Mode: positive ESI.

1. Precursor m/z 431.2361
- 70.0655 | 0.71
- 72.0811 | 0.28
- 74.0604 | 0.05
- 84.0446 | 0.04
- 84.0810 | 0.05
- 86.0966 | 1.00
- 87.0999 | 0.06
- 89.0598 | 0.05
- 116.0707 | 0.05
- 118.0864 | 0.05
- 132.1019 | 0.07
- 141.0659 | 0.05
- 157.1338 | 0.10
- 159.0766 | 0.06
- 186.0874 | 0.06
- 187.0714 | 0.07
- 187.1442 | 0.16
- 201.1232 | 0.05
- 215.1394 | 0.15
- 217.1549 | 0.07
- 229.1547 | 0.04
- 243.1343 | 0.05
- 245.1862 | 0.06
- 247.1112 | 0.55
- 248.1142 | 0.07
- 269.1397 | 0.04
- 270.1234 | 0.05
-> Fragments with one fitting formula: 118.0864 C5H12NO2+, 89.0598 C4H9O2+, 86.0966 C5H12N+, 72.0811 C4H10N+, 70.0655 C4H8N+. No formula scored well. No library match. Elutes at 2.2 min.

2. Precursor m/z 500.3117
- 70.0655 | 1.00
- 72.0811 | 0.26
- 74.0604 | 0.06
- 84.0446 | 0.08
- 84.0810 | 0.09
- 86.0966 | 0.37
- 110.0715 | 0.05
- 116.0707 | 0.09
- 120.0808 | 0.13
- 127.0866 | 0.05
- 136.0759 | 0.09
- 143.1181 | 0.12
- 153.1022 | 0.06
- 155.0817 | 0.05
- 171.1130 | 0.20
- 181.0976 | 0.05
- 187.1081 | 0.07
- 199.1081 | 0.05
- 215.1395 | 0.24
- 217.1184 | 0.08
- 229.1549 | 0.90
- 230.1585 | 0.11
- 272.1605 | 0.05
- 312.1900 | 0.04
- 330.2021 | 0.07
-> C23H42N5O7+; most likely C23H41N5O7 as [M+H]+. No structure assigned. Elutes at 2.1 min.
Annotated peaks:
- 70.0655 C4H8N+
- 72.0811 C4H10N+
- 74.0604 C3H8NO+
- 84.0446 C4H6NO+
- 84.0810 C5H10N+
- 86.0966 C5H12N+
- 110.0715 C5H8N3+
- 116.0707 C5H10NO2+
- 127.0866 C6H11N2O+
- 136.0759 C8H10NO+
- 143.1181 C7H15N2O+
- 153.1022 C8H13N2O+
- 155.0817 C7H11N2O2+
- 171.1130 C8H15N2O2+
- 181.0976 C9H13N2O2+
- 187.1081 C8H15N2O3+
- 199.1081 C9H15N2O3+
- 215.1395 C10H19N2O3+
- 217.1184 C9H17N2O4+
- 229.1549 C11H21N2O3+
- 272.1605 C12H22N3O4+
- 330.2021 C15H28N3O5+

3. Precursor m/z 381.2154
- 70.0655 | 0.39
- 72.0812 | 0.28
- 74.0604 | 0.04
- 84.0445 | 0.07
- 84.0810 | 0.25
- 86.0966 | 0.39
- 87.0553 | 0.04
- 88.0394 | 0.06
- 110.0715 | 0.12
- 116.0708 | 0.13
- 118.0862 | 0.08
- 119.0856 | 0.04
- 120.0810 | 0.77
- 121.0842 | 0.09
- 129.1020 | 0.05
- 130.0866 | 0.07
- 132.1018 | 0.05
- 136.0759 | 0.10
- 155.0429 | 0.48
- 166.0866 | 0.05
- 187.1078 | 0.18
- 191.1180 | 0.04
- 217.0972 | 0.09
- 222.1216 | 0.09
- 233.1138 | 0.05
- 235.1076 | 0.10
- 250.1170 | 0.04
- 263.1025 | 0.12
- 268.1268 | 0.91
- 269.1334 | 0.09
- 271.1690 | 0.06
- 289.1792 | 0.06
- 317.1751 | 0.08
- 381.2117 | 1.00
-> Fragments with one fitting formula: 118.0862 C5H12NO2+, 116.0708 C5H10NO2+, 88.0394 C3H6NO2+, 86.0966 C5H12N+, 84.0810 C5H10N+, 84.0445 C4H6NO+, 72.0812 C4H10N+, 70.0655 C4H8N+. No formula scored well. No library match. Elutes at 2.2 min.

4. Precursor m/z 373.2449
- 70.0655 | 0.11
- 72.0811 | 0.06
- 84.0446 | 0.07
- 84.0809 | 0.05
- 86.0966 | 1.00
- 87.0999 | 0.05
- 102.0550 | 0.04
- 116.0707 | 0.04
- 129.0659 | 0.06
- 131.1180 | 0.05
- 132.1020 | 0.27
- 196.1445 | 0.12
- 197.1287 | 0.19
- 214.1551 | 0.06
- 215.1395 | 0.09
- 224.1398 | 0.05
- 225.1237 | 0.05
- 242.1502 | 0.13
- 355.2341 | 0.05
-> Tentatively Gln-Leu-Ile, CCC(C)C(NC(=O)C(CC(C)C)NC(=O)C(N)CCC(N)=O)C(=O)O or a related isomer (C17H32N4O5, [M+H]+). Class: Carboxylic acids and derivatives. Elutes at 2.2 min.
Annotated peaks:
- 70.0655 C4H8N+
- 72.0811 C4H10N+
- 84.0446 C4H6NO+
- 84.0809 C5H10N+
- 86.0966 C5H12N+
- 102.0550 C4H8NO2+
- 116.0707 C5H10NO2+
- 129.0659 C5H9N2O2+
- 131.1180 C6H15N2O+
- 132.1020 C6H14NO2+
- 196.1445 C10H18N3O+
- 197.1287 C10H17N2O2+
- 214.1551 C10H20N3O2+
- 215.1395 C10H19N2O3+
- 224.1398 C11H18N3O2+
- 225.1237 C11H17N2O3+
- 242.1502 C11H20N3O3+
- 355.2341 C17H31N4O4+ (H2O lost)

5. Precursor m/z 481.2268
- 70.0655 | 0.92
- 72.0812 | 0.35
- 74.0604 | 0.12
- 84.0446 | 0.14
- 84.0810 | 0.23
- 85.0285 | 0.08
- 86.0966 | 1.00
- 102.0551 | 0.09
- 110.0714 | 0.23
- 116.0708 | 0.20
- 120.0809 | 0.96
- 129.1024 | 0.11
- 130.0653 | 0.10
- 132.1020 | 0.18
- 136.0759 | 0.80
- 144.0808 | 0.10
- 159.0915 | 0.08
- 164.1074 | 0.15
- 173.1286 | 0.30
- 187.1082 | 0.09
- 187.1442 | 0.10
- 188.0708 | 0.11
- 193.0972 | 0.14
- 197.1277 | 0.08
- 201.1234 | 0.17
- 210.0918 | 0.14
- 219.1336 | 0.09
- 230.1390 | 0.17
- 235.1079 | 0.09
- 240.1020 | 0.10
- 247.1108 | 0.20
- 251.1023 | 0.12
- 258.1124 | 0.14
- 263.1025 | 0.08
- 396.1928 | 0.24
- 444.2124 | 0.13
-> C22H33N4O8+; most likely C22H32N4O8 as [M+H]+. No structure assigned. This scan alone may not settle the call. Elutes at 2.2 min.
Candidates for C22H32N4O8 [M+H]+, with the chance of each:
- CC(C)C(NC(=O)C(N)CO)C(=O)NC(CCC(=O)O)C(=O)NC(Cc1ccccc1)C(=O)O (in silico) (0.16)
- something else (0.84)
Annotated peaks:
- 70.0655 C4H8N+
- 72.0812 C4H10N+
- 74.0604 C3H8NO+
- 84.0446 C4H6NO+
- 84.0810 C5H10N+
- 85.0285 C4H5O2+
- 86.0966 C5H12N+
- 102.0551 C4H8NO2+
- 110.0714 C5H8N3+
- 116.0708 C5H10NO2+
- 129.1024 C6H13N2O+
- 130.0653 C9H8N+
- 132.1020 C6H14NO2+
- 136.0759 C8H10NO+
- 144.0808 C10H10N+
- 159.0915 C10H11N2+
- 164.1074 C10H14NO+
- 173.1286 C8H17N2O2+
- 187.1082 C8H15N2O3+
- 187.1442 C9H19N2O2+
- 188.0708 C11H10NO2+
- 193.0972 C10H13N2O2+
- 197.1277 C10H17N2O2+
- 201.1234 C9H17N2O3+
- 210.0918 C14H12NO+
- 219.1336 C9H19N2O4+
- 230.1390 C11H20NO4+
- 235.1079 C12H15N2O3+
- 240.1020 C15H14NO2+
- 251.1023 C12H15N2O4+
- 258.1124 C15H16NO3+
- 263.1025 C13H15N2O4+

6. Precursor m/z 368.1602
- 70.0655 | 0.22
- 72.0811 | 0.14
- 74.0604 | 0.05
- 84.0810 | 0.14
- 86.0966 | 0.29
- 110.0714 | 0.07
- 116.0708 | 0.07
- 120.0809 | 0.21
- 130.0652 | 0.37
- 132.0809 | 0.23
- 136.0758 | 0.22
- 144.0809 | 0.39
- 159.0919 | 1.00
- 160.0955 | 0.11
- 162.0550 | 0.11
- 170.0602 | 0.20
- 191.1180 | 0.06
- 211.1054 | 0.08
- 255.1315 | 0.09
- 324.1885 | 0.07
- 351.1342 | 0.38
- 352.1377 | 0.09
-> [M+H]+ of C20H21N3O4; probably Tryptophyltyrosine, NC(Cc1c[nH]c2ccccc12)C(=O)NC(Cc1ccc(O)cc1)C(=O)O or a near isomer. Class: Carboxylic acids and derivatives. Elutes at 2.1 min.
Candidates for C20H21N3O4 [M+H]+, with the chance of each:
- Tryptophyltyrosine, NC(Cc1c[nH]c2ccccc12)C(=O)NC(Cc1ccc(O)cc1)C(=O)O (0.72)
- something else (0.28)
Annotated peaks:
- 70.0655 C4H8N+
- 72.0811 C4H10N+
- 74.0604 C3H8NO+
- 84.0810 C5H10N+
- 86.0966 C5H12N+
- 110.0714 C5H8N3+
- 116.0708 C5H10NO2+
- 130.0652 C9H8N+
- 132.0809 C9H10N+
- 136.0758 C8H10NO+
- 144.0809 C10H10N+
- 159.0919 C10H11N2+
- 162.0550 C9H8NO2+
- 170.0602 C11H8NO+
- 191.1180 C11H15N2O+
- 351.1342 C20H19N2O4+ (NH3 lost)

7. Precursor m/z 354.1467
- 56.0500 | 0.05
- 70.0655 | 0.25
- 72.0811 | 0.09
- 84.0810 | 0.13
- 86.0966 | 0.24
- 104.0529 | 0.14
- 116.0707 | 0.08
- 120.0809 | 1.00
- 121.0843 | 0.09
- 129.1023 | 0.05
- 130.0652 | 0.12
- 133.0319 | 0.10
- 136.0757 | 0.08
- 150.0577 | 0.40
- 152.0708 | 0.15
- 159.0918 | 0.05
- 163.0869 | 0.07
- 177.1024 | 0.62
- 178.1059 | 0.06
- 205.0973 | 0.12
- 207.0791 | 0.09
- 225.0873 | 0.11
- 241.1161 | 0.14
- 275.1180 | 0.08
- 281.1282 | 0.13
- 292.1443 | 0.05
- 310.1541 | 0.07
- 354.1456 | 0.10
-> Tentative composition C19H20N3O4+. This scan alone may not settle the call. Elutes at 2.1 min.
Candidates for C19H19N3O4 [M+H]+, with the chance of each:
- Cc1ncc(CO)c(C2NC(C(=O)O)Cc3c2[nH]c2ccccc32)c1O (0.25)
- Cc1ncc(CO)c(C=NC(Cc2c[nH]c3ccccc23)C(=O)O)c1O (0.05)
- something else (0.70)
Annotated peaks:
- 56.0500 C3H6N+
- 70.0655 C4H8N+
- 72.0811 C4H10N+
- 84.0810 C5H10N+
- 86.0966 C5H12N+
- 116.0707 C5H10NO2+
- 129.1023 C6H13N2O+
- 130.0652 C9H8N+
- 136.0757 C8H10NO+
- 152.0708 C8H10NO2+
- 159.0918 C10H11N2+
- 163.0869 C9H11N2O+
- 177.1024 C10H13N2O+
- 205.0973 C11H13N2O2+
- 225.0873 C10H13N2O4+
- 275.1180 C18H15N2O+ (CH5NO3 lost)
- 281.1282 C17H17N2O2+ (C2H3NO2 lost)
- 292.1443 C18H18N3O+ (CH2O3 lost)
- 310.1541 C18H20N3O2+ (CO2 lost)
- 354.1456 C19H20N3O4+ (precursor)

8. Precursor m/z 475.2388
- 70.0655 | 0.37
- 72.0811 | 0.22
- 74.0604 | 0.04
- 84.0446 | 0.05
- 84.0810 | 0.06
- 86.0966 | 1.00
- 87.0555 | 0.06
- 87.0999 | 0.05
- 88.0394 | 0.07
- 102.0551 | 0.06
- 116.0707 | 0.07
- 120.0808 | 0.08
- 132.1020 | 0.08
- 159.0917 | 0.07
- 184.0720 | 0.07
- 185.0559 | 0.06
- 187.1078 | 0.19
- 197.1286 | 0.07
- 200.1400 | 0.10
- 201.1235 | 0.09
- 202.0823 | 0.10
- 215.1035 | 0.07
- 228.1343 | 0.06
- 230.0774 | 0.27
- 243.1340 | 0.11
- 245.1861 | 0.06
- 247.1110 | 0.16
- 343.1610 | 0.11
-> Tentative composition C20H35N4O9+. Elutes at 2.2 min.
Annotated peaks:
- 70.0655 C4H8N+
- 72.0811 C4H10N+
- 74.0604 C3H8NO+
- 84.0446 C4H6NO+
- 84.0810 C5H10N+
- 86.0966 C5H12N+
- 87.0555 C3H7N2O+
- 88.0394 C3H6NO2+
- 102.0551 C4H8NO2+
- 116.0707 C5H10NO2+
- 132.1020 C6H14NO2+
- 159.0917 C10H11N2+
- 184.0720 C7H10N3O3+
- 185.0559 C7H9N2O4+
- 187.1078 C8H15N2O3+
- 197.1286 C10H17N2O2+
- 200.1400 C9H18N3O2+
- 201.1235 C9H17N2O3+
- 202.0823 C7H12N3O4+
- 215.1035 C9H15N2O4+
- 228.1343 C10H18N3O3+
- 230.0774 C8H12N3O5+
- 243.1340 C11H19N2O4+
- 245.1861 C12H25N2O3+
- 247.1110 C18H15O+
- 343.1610 C14H23N4O6+

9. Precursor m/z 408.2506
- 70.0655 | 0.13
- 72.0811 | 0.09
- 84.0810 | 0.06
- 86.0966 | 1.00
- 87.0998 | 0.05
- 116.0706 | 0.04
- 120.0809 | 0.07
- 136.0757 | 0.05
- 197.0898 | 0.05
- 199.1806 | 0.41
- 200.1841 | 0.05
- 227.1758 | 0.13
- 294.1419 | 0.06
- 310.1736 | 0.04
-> Tentatively Leu-Ile-Tyr, CCC(C)C(NC(=O)C(N)CC(C)C)C(=O)NC(Cc1ccc(O)cc1)C(=O)O or a related isomer (C21H33N3O5, [M+H]+). Class: Polypeptides. Elutes at 2.2 min.
Candidates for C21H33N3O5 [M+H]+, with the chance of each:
- Leu-Ile-Tyr, CCC(C)C(NC(=O)C(N)CC(C)C)C(=O)NC(Cc1ccc(O)cc1)C(=O)O (0.05)
- Leu-Leu-Tyr, CC(C)CC(N)C(=O)NC(CC(C)C)C(=O)NC(Cc1ccc(O)cc1)C(=O)O (0.05)
- Ile-Ile-Tyr, CCC(C)C(N)C(=O)NC(C(=O)NC(Cc1ccc(O)cc1)C(=O)O)C(C)CC (0.03)
- Ile-Leu-Tyr, CCC(C)C(N)C(=O)NC(CC(C)C)C(=O)NC(Cc1ccc(O)cc1)C(=O)O (0.03)
- something else (0.84)
Annotated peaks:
- 70.0655 C4H8N+
- 72.0811 C4H10N+
- 84.0810 C5H10N+
- 86.0966 C5H12N+
- 116.0706 C5H10NO2+
- 136.0757 C8H10NO+
- 199.1806 C11H23N2O+
- 227.1758 C12H23N2O2+

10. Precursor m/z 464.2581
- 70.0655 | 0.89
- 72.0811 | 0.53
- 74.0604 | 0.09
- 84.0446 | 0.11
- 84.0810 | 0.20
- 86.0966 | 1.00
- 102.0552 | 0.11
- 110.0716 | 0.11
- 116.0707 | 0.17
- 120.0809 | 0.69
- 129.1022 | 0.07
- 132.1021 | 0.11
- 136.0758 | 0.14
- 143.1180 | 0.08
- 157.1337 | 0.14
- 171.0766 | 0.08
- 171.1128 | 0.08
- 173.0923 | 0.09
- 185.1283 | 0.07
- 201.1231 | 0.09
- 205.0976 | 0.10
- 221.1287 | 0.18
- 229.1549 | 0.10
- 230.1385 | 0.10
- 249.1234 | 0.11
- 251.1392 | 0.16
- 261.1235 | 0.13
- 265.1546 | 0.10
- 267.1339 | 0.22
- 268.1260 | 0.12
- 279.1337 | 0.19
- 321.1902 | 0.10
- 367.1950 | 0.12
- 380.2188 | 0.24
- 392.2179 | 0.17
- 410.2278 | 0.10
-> Fragments with one fitting formula: 116.0707 C5H10NO2+, 102.0552 C4H8NO2+, 86.0966 C5H12N+, 84.0810 C5H10N+, 84.0446 C4H6NO+, 74.0604 C3H8NO+, 72.0811 C4H10N+, 70.0655 C4H8N+. Ranked ion formulas (unconfirmed): C24H38N3O4S+ 0.14. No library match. Elutes at 2.2 min.

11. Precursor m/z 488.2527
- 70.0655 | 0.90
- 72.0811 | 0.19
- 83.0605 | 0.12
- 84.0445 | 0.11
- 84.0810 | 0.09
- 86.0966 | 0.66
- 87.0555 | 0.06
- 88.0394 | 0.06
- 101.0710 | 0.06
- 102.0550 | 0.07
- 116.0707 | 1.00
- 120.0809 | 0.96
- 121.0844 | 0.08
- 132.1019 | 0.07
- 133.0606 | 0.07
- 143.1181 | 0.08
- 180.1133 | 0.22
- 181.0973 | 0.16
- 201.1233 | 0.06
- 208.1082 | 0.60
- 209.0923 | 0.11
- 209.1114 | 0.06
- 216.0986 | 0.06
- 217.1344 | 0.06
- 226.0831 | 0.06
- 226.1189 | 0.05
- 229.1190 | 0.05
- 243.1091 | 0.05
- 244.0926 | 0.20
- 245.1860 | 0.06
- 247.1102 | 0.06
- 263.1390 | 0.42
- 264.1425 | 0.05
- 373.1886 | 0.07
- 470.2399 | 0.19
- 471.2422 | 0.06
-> Tentative composition C24H34N5O6+. This ion alone may not settle the call. Elutes at 2.2 min.
Annotated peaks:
- 70.0655 C4H8N+
- 72.0811 C4H10N+
- 83.0605 C4H7N2+
- 84.0445 C4H6NO+
- 84.0810 C5H10N+
- 86.0966 C5H12N+
- 87.0555 C3H7N2O+
- 88.0394 C3H6NO2+
- 101.0710 C4H9N2O+
- 102.0550 C4H8NO2+
- 116.0707 C5H10NO2+
- 132.1019 C6H14NO2+
- 133.0606 C4H9N2O3+
- 143.1181 C7H15N2O+
- 180.1133 C9H14N3O+
- 181.0973 C9H13N2O2+
- 201.1233 C9H17N2O3+
- 208.1082 C10H14N3O2+
- 209.0923 C10H13N2O3+
- 216.0986 C8H14N3O4+
- 217.1344 C13H17N2O+
- 226.0831 C9H12N3O4+
- 226.1189 C10H16N3O3+
- 229.1190 C10H17N2O4+
- 243.1091 C9H15N4O4+
- 244.0926 C9H14N3O5+
- 245.1860 C12H25N2O3+
- 263.1390 C14H19N2O3+
- 373.1886 C19H25N4O4+
- 470.2399 C24H32N5O5+ (H2O lost)

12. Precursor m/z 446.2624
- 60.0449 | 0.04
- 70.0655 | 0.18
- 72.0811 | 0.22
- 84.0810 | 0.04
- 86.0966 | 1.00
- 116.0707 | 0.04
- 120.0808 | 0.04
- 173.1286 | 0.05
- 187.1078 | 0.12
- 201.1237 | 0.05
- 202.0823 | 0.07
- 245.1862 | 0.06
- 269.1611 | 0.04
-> Fragments with one fitting formula: 86.0966 C5H12N+, 72.0811 C4H10N+, 70.0655 C4H8N+. No formula scored well. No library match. Elutes at 2.2 min.

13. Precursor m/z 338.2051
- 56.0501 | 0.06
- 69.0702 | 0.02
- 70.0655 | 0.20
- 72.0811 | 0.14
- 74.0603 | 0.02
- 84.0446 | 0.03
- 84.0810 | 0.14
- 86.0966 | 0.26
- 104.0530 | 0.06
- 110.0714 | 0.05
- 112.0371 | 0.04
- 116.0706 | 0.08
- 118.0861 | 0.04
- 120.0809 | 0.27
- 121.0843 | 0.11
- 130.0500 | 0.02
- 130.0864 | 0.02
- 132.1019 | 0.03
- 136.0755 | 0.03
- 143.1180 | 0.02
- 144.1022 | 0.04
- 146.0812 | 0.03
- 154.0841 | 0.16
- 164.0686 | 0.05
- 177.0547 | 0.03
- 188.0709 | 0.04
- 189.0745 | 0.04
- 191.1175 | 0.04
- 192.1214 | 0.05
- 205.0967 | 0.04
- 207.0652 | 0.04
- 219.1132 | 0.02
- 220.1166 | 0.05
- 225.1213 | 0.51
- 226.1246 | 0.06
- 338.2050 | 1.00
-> C15H29N3NaO4+; most likely C15H29N3O4 as [M+Na]+. No structure assigned. Elutes at 2.2 min.
Annotated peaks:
- 56.0501 C3H6N+
- 69.0702 C5H9+
- 70.0655 C4H8N+
- 72.0811 C4H10N+
- 74.0603 C3H8NO+
- 84.0446 C4H6NO+
- 84.0810 C5H10N+
- 86.0966 C5H12N+
- 110.0714 C5H8N3+
- 112.0371 C3H7NNaO2+
- 116.0706 C5H10NO2+
- 118.0861 C5H12NO2+
- 130.0500 C5H8NO3+
- 130.0864 C6H12NO2+
- 132.1019 C6H14NO2+
- 136.0755 C8H10NO+
- 143.1180 C7H15N2O+
- 144.1022 C7H14NO2+
- 146.0812 C6H12NO3+
- 154.0841 C6H13NNaO2+
- 164.0686 C7H11NNaO2+
- 177.0547 C10H9O3+
- 219.1132 C12H15N2O2+
- 225.1213 C9H18N2NaO3+
- 338.2050 C15H29N3NaO4+ (precursor)

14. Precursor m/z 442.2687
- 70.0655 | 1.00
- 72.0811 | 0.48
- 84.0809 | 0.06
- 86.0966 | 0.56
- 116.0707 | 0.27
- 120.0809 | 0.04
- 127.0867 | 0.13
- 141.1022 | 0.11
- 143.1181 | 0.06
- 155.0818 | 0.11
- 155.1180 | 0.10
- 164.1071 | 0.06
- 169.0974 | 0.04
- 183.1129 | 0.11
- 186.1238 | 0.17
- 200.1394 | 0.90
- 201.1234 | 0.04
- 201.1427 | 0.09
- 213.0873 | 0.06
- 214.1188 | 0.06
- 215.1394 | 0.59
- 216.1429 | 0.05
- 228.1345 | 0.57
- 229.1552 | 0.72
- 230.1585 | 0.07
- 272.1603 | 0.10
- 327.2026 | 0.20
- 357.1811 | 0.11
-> C20H36N5O6+; most likely C20H35N5O6 as [M+H]+. No structure assigned. Class: Carboxylic acids and derivatives. Elutes at 2.1 min.
Candidates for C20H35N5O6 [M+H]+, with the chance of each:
- CCC(C)C(NC(=O)C(N)CC(N)=O)C(=O)NC(C(=O)N1CCCC1C(=O)O)C(C)C (in silico) (0.10)
- CC(C)CC(NC(=O)C(N)CC(N)=O)C(=O)NC(C(=O)N1CCCC1C(=O)O)C(C)C (in silico) (0.03)
- something else (0.87)
Annotated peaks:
- 70.0655 C4H8N+
- 72.0811 C4H10N+
- 84.0809 C5H10N+
- 86.0966 C5H12N+
- 116.0707 C5H10NO2+
- 127.0867 C6H11N2O+
- 141.1022 C7H13N2O+
- 143.1181 C7H15N2O+
- 155.0818 C7H11N2O2+
- 155.1180 C8H15N2O+
- 164.1071 C10H14NO+
- 169.0974 C8H13N2O2+
- 183.1129 C9H15N2O2+
- 186.1238 C8H16N3O2+
- 200.1394 C9H18N3O2+
- 201.1234 C9H17N2O3+
- 213.0873 C9H13N2O4+
- 214.1188 C9H16N3O3+
- 215.1394 C10H19N2O3+
- 228.1345 C10H18N3O3+
- 229.1552 C11H21N2O3+
- 272.1603 C12H22N3O4+
- 327.2026 C15H27N4O4+

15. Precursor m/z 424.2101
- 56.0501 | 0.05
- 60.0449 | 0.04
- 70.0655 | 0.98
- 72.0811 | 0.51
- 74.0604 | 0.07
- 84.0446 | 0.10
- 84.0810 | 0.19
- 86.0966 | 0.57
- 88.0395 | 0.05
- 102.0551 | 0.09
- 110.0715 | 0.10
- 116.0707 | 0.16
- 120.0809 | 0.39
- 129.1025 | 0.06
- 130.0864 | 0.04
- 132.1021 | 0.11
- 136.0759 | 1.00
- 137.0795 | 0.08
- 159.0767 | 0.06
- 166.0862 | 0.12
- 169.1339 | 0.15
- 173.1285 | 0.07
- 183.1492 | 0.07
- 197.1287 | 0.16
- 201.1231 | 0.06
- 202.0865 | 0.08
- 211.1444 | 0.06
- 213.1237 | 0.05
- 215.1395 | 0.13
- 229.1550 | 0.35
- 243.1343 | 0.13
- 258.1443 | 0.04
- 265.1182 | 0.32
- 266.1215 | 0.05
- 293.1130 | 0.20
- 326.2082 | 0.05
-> Tentatively Tyr-Ile-Glu, CCC(C)C(NC(=O)C(N)Cc1ccc(O)cc1)C(=O)NC(CCC(=O)O)C(=O)O or a related isomer (C20H29N3O7, [M+H]+). Elutes at 2.2 min.
Annotated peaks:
- 56.0501 C3H6N+
- 60.0449 C2H6NO+
- 70.0655 C4H8N+
- 72.0811 C4H10N+
- 74.0604 C3H8NO+
- 84.0446 C4H6NO+
- 84.0810 C5H10N+
- 86.0966 C5H12N+
- 88.0395 C3H6NO2+
- 102.0551 C4H8NO2+
- 110.0715 C5H8N3+
- 116.0707 C5H10NO2+
- 129.1025 C6H13N2O+
- 130.0864 C6H12NO2+
- 132.1021 C6H14NO2+
- 136.0759 C8H10NO+
- 159.0767 C6H11N2O3+
- 166.0862 C9H12NO2+
- 169.1339 C9H17N2O+
- 173.1285 C8H17N2O2+
- 183.1492 C10H19N2O+
- 197.1287 C10H17N2O2+
- 201.1231 C9H17N2O3+
- 202.0865 C12H12NO2+
- 211.1444 C11H19N2O2+
- 213.1237 C10H17N2O3+
- 215.1395 C10H19N2O3+
- 229.1550 C11H21N2O3+
- 243.1343 C11H19N2O4+
- 258.1443 C11H20N3O4+
- 265.1182 C13H17N2O4+
- 293.1130 C14H17N2O5+
- 326.2082 C16H28N3O4+ (C4H2O3 lost)

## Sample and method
Organism: Mus musculus
Mass spectrometer: Q Exactive
Preparation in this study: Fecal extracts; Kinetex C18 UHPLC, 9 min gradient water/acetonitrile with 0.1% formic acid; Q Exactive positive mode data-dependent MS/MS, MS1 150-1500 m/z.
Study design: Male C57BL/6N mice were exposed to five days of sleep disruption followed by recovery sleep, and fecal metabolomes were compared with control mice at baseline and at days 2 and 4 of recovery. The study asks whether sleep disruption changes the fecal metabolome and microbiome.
Method: C18 UHPLC, Q Exactive, positive mode
Strain: C57BL/6N
Material: feces
Data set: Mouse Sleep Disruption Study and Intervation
